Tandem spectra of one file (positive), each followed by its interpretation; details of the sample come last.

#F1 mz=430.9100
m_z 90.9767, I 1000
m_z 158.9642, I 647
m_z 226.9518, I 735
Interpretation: Reads as inorganic or metal-containing ion. Confidence 0.80. It comes off at 0.3 min.

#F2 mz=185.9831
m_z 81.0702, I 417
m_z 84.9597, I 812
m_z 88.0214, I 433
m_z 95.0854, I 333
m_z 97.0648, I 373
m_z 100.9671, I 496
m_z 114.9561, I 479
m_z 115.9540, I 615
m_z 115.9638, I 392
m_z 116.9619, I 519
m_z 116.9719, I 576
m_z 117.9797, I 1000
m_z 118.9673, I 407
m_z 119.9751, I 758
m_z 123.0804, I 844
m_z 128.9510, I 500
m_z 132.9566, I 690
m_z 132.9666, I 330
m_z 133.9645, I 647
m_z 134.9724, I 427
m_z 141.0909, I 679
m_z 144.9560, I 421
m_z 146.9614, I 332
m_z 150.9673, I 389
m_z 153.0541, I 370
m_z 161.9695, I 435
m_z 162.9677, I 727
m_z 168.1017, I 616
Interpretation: Reads as inorganic or metal-containing ion. Confidence 0.80. It comes off at 0.3 min.

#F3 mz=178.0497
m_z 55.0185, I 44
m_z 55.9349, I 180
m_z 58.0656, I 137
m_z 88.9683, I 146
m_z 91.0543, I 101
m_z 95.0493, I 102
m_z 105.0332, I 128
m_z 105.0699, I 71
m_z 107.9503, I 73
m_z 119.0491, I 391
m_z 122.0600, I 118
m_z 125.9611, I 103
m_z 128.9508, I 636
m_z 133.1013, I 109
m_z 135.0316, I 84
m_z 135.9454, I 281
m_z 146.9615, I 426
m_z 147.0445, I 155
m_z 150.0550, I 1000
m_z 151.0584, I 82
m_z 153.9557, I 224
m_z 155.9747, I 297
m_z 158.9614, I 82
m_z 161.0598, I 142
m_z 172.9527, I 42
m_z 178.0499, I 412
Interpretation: Tentative composition C9H8NO3+. It comes off at 0.1 min.

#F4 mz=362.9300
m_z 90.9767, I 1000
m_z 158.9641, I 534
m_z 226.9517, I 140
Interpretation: Reads as salt cluster ion (C2H9O10SNa6+). Confidence 0.97. It comes off at 0.3 min.

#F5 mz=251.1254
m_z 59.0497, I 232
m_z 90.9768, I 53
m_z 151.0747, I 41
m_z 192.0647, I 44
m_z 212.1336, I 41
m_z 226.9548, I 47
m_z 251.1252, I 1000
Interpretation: Tentative composition C12H20NaO4+. Confidence 0.75. It comes off at 0.2 min.
Peaks:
251.1252: C12H20NaO4+ (precursor)
151.0747: C9H11O2+
59.0497: C3H7O+

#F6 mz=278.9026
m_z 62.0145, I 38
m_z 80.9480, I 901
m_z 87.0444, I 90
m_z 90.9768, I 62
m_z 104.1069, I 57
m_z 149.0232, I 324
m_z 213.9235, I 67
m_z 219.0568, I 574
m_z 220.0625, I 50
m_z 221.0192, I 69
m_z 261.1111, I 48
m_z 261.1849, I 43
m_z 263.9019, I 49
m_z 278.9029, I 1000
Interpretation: Reads as salt cluster ion (C3H2O4ClF3Na2K+). Confidence 0.93. It comes off at 0.3 min.

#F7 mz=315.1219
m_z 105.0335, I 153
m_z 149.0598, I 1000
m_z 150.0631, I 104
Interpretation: Likely Diethylene glycol dibenzoate, O=C(OCCOCCOC(=O)c1ccccc1)c1ccccc1 (C18H18O5, [M+H]+). Confidence 0.84. It comes off at 0.2 min.
Ranked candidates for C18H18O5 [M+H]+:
Diethylene glycol dibenzoate, O=C(OCCOCCOC(=O)c1ccccc1)c1ccccc1 84%
other 16%
Peaks:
149.0598: C9H9O2+ (*CCOC(=O)c1ccccc1)
105.0335: C7H5O+ benzoyl

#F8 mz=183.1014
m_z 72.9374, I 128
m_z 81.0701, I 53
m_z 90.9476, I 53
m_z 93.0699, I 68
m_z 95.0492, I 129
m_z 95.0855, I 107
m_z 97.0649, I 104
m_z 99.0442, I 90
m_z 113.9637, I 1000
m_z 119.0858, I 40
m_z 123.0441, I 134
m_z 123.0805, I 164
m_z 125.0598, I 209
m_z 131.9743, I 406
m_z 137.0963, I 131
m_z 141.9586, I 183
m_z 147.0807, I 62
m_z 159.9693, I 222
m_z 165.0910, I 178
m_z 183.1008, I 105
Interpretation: Likely formula C10H14O3 ([M+H]+, ion C10H15O3+). Some main peaks are unassigned, so the spectrum may be mixed. It comes off at 0.2 min.

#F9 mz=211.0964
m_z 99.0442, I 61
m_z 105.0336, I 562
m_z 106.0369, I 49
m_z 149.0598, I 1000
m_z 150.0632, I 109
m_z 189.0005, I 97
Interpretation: [M+H]+ of C11H14O4; a weak lead is 2-(2-Hydroxyethoxy)ethyl benzoate, O=C(OCCOCCO)c1ccccc1 or something close to it. Likely class: Benzene and substituted derivatives. Confidence 0.52. It comes off at 0.3 min.
Ranked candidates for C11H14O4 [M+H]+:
2-(2-Hydroxyethoxy)ethyl benzoate, O=C(OCCOCCO)c1ccccc1 44%
other 56%
Peaks:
149.0598: C9H9O2+ loss of C2H6O2
105.0336: C7H5O+
99.0442: C5H7O2+

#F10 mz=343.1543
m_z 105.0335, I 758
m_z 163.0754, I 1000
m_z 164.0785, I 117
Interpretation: Tentatively Di(propylene glycol) dibenzoate, CC(COCC(C)OC(=O)c1ccccc1)OC(=O)c1ccccc1 (C20H22O5, [M+H]+). Confidence 0.61. It comes off at 0.1 min.
Ranked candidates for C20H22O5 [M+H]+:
Di(propylene glycol) dibenzoate, CC(COCC(C)OC(=O)c1ccccc1)OC(=O)c1ccccc1 61%
2-(2-benzoyloxypropoxy)propyl benzoate, CC(COC(=O)c1ccccc1)OCC(C)OC(=O)c1ccccc1 11%
3-(3-benzoyloxypropoxy)propyl benzoate, O=C(OCCCOCCCOC(=O)c1ccccc1)c1ccccc1 10%
2-(1-benzoyloxypropan-2-yloxy)propyl benzoate, CC(COC(=O)c1ccccc1)OC(C)COC(=O)c1ccccc1 9%
other 9%
Peaks:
163.0754: C10H11O2+
105.0335: C7H5O+

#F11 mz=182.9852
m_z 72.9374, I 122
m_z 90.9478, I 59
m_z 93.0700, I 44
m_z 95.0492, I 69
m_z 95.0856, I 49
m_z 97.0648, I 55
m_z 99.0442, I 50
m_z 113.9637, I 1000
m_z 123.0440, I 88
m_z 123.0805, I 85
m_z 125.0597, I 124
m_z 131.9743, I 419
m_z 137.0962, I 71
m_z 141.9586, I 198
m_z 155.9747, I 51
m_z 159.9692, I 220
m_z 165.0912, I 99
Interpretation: Reads as iron adduct ion (FeC5H7N2O2+). This scan alone may not settle the call. Confidence 0.92. It comes off at 0.1 min.

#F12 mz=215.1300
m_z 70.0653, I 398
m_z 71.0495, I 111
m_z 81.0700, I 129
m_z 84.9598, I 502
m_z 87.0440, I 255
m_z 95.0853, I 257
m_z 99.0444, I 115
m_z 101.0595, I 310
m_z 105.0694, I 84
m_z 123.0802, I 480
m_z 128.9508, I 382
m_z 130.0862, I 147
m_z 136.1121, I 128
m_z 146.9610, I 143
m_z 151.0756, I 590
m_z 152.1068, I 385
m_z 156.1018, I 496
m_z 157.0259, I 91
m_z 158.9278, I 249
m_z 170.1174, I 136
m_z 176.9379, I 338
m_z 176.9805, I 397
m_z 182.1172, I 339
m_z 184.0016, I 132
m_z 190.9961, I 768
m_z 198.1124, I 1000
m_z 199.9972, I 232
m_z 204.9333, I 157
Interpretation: Low-mass fragments fit 136.1121 C9H14N+, 95.0853 C7H11+, 81.0700 C6H9+, 71.0495 C4H7O+, 70.0653 C4H8N+. Often a marker: 70.0653 (proline immonium); isomers are possible. No confident formula. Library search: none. It comes off at 0.3 min.

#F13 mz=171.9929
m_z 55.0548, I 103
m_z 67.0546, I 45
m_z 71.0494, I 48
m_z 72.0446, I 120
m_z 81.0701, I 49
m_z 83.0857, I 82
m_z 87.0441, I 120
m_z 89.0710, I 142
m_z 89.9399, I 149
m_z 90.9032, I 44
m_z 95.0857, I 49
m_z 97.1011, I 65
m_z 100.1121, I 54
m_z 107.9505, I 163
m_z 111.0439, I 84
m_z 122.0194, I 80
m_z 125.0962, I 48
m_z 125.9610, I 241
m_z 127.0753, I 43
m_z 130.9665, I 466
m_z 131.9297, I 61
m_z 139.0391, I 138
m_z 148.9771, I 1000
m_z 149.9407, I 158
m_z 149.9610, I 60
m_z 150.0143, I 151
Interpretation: Reads as inorganic or metal-containing ion. Confidence 0.80. It comes off at 0.1 min.

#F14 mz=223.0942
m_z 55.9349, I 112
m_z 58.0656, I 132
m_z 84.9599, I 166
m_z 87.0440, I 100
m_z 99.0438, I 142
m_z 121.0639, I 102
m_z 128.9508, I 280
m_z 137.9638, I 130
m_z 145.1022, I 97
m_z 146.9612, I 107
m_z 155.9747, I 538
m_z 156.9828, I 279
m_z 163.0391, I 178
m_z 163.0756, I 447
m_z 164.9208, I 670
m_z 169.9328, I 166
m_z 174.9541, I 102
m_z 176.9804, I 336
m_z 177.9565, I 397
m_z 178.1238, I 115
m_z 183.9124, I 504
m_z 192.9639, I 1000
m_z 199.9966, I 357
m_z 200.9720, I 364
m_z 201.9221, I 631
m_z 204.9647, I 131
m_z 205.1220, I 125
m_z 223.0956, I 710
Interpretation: Tentative composition C10H16NaO4+. The call may need more than this one scan. Some main peaks are unassigned, so the spectrum may be mixed. It comes off at 0.3 min.

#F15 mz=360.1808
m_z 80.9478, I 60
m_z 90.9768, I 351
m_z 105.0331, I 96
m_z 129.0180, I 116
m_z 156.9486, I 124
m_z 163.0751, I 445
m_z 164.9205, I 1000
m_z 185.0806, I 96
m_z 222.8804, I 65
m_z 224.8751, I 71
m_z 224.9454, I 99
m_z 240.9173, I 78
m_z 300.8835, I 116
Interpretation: Tentative composition C20H26NO5+. This scan alone may not settle the call. Some main peaks are unassigned, so the spectrum may be mixed. It comes off at 0.2 min.

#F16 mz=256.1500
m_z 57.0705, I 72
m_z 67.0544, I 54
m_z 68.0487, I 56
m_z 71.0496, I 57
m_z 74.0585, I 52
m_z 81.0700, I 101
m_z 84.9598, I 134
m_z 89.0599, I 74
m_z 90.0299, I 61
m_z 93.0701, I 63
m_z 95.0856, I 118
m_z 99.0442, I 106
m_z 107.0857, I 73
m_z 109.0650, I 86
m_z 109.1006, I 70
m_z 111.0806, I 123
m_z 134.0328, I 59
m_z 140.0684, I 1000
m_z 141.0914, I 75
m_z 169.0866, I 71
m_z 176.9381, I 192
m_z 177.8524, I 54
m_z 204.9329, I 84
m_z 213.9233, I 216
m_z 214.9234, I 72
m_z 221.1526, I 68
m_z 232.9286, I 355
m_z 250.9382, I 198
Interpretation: Low-mass fragments fit 89.0599 C4H9O2+, 71.0496 C4H7O+, 57.0705 C4H9+. No confident formula. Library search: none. It comes off at 0.1 min.

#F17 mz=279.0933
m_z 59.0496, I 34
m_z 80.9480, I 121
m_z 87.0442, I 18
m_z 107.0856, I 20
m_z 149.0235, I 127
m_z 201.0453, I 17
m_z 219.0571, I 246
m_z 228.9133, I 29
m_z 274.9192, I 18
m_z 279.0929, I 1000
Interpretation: The ion is C18H16OP+. It comes off at 0.2 min.

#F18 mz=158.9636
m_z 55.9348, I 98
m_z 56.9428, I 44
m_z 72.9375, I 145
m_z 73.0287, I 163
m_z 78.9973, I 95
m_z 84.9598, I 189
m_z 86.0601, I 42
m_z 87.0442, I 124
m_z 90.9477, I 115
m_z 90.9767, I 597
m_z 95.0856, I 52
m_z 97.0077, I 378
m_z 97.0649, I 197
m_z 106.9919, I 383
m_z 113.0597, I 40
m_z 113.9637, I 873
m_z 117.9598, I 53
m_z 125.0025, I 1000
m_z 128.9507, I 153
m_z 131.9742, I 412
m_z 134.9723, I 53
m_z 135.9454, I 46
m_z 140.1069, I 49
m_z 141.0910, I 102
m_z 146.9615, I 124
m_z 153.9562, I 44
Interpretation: Reads as inorganic or metal-containing ion. Confidence 0.80. It comes off at 0.3 min.

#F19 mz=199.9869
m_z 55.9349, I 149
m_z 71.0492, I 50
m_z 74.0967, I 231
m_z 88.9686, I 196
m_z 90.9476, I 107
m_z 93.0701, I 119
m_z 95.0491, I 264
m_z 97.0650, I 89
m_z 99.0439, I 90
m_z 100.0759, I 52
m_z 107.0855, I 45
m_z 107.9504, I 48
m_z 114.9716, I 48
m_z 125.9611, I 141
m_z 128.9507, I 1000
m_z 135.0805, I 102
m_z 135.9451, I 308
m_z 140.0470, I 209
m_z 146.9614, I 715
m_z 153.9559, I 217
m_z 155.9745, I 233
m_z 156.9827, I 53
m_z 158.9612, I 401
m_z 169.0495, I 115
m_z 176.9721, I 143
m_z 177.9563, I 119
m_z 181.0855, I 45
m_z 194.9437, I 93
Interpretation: Reads as inorganic or metal-containing ion. Confidence 0.80. It comes off at 0.1 min.

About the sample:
Species: Homo sapiens
Instrument: Q Exactive
Method: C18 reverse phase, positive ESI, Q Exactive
Run type: standard
Extract: ethanol-water (9:1)
Tags: SEED, untargeted metabolomics, fecal
